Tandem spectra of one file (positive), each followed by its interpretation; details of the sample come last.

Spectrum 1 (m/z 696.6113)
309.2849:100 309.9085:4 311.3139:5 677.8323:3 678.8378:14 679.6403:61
Likely inorganic or metal-containing ion. Observed at 3822 s.

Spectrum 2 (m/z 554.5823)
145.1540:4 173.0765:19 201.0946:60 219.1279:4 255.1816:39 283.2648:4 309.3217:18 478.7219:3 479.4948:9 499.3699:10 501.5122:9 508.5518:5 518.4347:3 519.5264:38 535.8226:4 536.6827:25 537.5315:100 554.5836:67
Tentative composition C36H76NO2+. A better scan would help confirm this. Much of the strong signal is not assigned to this ion. Observed at 3824 s.

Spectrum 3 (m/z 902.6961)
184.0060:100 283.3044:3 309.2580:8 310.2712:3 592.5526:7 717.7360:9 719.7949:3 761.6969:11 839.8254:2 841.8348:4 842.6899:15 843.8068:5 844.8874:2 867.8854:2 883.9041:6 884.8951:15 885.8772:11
Tentative composition C54H97NO7P+. A better scan would help confirm this. Observed at 3827 s.
Peak assignments: m/z 309.2580 C23H33+ | m/z 842.6899 C53H95O5P+•

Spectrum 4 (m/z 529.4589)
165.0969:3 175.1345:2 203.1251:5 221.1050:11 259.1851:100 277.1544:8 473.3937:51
Composition C35H61O3+; not identified further. A better scan would help confirm this. Much of the strong signal is not assigned to this ion. Observed at 3844 s.

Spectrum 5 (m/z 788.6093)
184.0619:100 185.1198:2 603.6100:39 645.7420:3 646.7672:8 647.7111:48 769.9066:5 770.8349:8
Tentative composition C44H87NO8P+. A better scan would help confirm this. Observed at 3849 s.

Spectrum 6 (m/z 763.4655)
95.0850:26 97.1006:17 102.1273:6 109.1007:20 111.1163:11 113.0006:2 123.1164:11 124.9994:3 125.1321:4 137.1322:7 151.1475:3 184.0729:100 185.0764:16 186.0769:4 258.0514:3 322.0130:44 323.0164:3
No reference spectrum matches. No confident formula. By mass alone: 137.1322 C10H17+, 123.1164 C9H15+, 111.1163 C8H15+, 109.1007 C8H13+, 102.1273 C6H16N+, 97.1006 C7H13+, 95.0850 C7H11+. Observed at 3851 s.

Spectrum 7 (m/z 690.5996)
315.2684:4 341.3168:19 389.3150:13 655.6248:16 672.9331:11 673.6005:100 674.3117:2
Composition C43H80NO5+; not identified further. A better scan would help confirm this. Observed at 3855 s.
Peak assignments: m/z 315.2684 C22H35O+ | m/z 673.6005 C43H79NO4+•

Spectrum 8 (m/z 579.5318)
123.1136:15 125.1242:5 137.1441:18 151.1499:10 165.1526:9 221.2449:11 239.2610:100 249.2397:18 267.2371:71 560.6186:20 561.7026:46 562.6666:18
Composition C37H71O4+; not identified further. A better scan would help confirm this. Observed at 3858 s.

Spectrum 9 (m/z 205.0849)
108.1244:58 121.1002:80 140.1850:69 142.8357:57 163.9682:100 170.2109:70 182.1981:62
Tentative composition C12H13O3+. A better scan would help confirm this. Observed at 3858 s.

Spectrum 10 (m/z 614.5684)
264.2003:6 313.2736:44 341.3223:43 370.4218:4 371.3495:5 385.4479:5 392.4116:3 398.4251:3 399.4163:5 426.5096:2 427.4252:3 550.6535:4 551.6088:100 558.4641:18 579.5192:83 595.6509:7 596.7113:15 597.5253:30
Tentative composition C37H76NO5+. Observed at 3858 s.

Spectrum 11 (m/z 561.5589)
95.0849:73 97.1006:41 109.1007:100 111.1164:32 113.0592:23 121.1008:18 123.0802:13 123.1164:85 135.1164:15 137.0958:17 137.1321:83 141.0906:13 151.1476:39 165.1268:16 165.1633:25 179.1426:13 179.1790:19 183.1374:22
Likely formula C38H72O2 ([M+H]+, ion C38H73O2+). Observed at 3859 s.
Peak assignments: m/z 95.0849 C7H11+ | m/z 97.1006 C7H13+ | m/z 109.1007 C8H13+ | m/z 111.1164 C8H15+ | m/z 113.0592 C6H9O2+ | m/z 121.1008 C9H13+ | m/z 123.0802 C8H11O+ | m/z 123.1164 C9H15+ | m/z 135.1164 C10H15+ | m/z 137.0958 C9H13O+ | m/z 137.1321 C10H17+ | m/z 141.0906 C8H13O2+ | m/z 151.1476 C11H19+ | m/z 165.1268 C11H17O+ | m/z 165.1633 C12H21+ | m/z 179.1426 C12H19O+ | m/z 179.1790 C13H23+ | m/z 183.1374 C11H19O2+

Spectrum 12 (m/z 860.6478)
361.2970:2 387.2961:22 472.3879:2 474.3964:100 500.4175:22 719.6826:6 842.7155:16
Composition C51H91NO7P+; not identified further. A better scan would help confirm this. Observed at 3863 s.

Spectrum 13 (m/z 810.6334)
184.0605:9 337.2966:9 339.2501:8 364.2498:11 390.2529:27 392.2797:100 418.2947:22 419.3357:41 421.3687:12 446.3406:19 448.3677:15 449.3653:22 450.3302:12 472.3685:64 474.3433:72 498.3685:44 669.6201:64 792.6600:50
Tentatively the lipid PE O-42:4 (C47H88NO7P, [M+H]+). Observed at 3865 s.
Peak assignments: m/z 184.0605 C8H10NO4+ | m/z 339.2501 C20H35O4+ | m/z 392.2797 C23H38NO4+ | m/z 418.2947 C25H40NO4+ | m/z 421.3687 C30H47N+• | m/z 498.3685 C28H53NO4P+

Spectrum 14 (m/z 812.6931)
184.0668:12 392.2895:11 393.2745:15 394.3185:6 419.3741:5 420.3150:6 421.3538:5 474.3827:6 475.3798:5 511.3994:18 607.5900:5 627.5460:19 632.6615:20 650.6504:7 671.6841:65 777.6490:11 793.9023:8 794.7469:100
Tentative composition C48H94NO8+. Observed at 3868 s.

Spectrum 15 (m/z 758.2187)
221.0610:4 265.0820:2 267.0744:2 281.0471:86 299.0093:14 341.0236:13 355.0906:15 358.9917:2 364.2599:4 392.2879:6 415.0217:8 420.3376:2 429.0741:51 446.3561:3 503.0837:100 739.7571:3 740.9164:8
Likely siloxane background ion. A better scan would help confirm this. Observed at 3873 s.

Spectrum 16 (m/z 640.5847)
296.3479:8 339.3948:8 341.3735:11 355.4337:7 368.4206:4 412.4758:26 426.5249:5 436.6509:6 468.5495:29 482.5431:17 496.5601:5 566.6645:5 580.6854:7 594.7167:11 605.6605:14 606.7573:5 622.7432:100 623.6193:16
Tentative composition C39H78NO5+. Much of the strong signal is not assigned to this ion. Observed at 3873 s.

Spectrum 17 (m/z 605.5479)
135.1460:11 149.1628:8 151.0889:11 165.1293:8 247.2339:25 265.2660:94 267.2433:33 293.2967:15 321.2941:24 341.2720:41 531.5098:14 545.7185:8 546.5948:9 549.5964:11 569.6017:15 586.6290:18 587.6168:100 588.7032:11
Composition C39H73O4+; not identified further. A better scan would help confirm this. Observed at 3873 s.

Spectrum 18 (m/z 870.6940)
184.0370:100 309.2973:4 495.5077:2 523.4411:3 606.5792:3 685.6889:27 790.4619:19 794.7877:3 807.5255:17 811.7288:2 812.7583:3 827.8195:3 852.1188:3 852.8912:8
Probably PC 42:2, C50H96NO8P, as [M+H]+. A better scan would help confirm this. Observed at 3876 s.
Peak assignments: m/z 184.0370 C4H11NO5P+

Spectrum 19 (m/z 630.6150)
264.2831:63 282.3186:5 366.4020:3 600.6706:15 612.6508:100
Composition C42H80NO2+; not identified further. A better scan would help confirm this. Much of the strong signal is not assigned to this ion. Observed at 3879 s.

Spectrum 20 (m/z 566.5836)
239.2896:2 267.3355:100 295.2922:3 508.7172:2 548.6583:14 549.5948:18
Tentative composition C37H76NO2+. A better scan would help confirm this. Much of the strong signal is not assigned to this ion. Observed at 3880 s.

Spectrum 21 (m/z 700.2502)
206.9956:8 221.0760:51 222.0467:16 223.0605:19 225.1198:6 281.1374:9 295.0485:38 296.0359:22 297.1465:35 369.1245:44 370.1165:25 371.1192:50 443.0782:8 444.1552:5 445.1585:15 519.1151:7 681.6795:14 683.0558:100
Likely siloxane background ion. A better scan would help confirm this. Observed at 3882 s.

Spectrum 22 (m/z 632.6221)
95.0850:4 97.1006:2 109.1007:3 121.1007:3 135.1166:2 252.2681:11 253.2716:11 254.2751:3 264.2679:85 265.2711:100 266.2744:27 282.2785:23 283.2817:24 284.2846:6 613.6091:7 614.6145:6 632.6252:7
Tentative composition C42H80NO2+. The selected precursor is its M+2 isotope peak. Observed at 3887 s.

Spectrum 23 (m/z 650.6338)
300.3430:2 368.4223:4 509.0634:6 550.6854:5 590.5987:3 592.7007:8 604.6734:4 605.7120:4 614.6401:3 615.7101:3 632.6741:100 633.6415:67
Likely inorganic or metal-containing ion. Observed at 3889 s.

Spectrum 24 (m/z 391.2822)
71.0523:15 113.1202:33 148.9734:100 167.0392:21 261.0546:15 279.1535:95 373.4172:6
Tentative composition C24H39O4+. Much of the strong signal is not assigned to this ion. Observed at 3893 s.

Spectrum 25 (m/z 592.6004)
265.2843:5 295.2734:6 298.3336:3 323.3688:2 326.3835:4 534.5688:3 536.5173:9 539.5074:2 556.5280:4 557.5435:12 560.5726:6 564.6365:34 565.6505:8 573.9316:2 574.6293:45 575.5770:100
Tentative composition C39H78NO2+. Observed at 3893 s.
Peak assignments: m/z 560.5726 C38H74NO+ (CH4O lost) | m/z 575.5770 C39H75O2+ (NH3 lost)

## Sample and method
Organism or sample type: Homo sapiens
MS platform: LTQ Orbitrap Velos
Treatment: mock infection
Extract: MPLEx chloroform phase (lipids)
Method: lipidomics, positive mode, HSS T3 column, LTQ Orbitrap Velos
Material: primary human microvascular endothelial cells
Time: 36 h
Title: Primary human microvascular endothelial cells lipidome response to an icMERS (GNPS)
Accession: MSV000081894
